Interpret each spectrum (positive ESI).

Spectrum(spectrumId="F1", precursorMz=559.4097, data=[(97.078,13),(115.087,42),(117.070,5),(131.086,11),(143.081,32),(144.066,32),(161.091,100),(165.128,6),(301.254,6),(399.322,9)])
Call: Low-mass fragments fit 144.066 C6H10NO3+, 143.081 C6H11N2O2+, 131.086 C10H11+, 117.070 C9H9+, 115.087 C5H11N2O+. Formula: undetermined. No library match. It comes off at 7.6 min.

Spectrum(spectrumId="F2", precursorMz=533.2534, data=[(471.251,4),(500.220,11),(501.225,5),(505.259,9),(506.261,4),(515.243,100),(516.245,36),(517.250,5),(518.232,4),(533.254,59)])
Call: Precursor loses H2O to 515.243. Main product ions: 515.243 C33H31N4O2+, 505.259 C32H33N4O2+. Ion formula probably C33H33N4O3+. (p = 0.60). It comes off at 7.6 min.

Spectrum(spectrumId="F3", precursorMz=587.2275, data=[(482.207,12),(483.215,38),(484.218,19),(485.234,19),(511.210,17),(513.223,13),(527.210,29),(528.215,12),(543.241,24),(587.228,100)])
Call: Formula: undetermined. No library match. It comes off at 7.7 min.

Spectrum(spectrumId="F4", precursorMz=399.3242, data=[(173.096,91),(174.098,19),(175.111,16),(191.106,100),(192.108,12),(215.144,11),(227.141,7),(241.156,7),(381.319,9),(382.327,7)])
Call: Formula: undetermined. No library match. It comes off at 7.7 min.

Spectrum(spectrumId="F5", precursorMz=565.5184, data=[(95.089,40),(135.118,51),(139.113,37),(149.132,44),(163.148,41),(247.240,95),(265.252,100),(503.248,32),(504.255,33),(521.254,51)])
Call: Fragment formulas: 265.252 C18H33O+, 163.148 C12H19+, 149.132 C11H17+, 139.113 C9H15O+. Ion formula probably C36H69O4+. It comes off at 7.8 min.

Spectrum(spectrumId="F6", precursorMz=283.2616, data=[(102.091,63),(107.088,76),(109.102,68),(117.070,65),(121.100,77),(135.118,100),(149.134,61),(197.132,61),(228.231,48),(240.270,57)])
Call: Formula: undetermined. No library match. It comes off at 7.8 min.

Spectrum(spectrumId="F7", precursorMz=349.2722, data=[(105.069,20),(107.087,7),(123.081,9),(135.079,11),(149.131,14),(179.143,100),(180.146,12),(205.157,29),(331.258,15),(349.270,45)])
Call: Ion C22H37O3+, likely [M+H]+ of C22H36O3; structure open. This scan alone may not settle the call. (p = 0.81). It comes off at 7.8 min.
Ranked candidates for C22H36O3 [M+H]+: 12,15-Epoxy-13,14-dimethyleicosa-10,12,14-trienoic acid, CCCCCc1oc(C=CCCCCCCCCC(=O)O)c(C)c1C (0.41) | 10-(4-octylfuran-3-yl)dec-8-enoic acid, CCCCCCCCc1cocc1CC=CCCCCCCC(=O)O (0.03) | none of these (0.56)

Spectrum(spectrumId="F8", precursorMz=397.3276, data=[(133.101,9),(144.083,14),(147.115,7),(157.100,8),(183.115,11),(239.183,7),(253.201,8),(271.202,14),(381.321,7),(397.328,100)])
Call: Formula: undetermined. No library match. It comes off at 7.9 min.

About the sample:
Species named by the depositors: Coral
Acquired on: Q Exactive
Dataset: Coral Organelles
Accession: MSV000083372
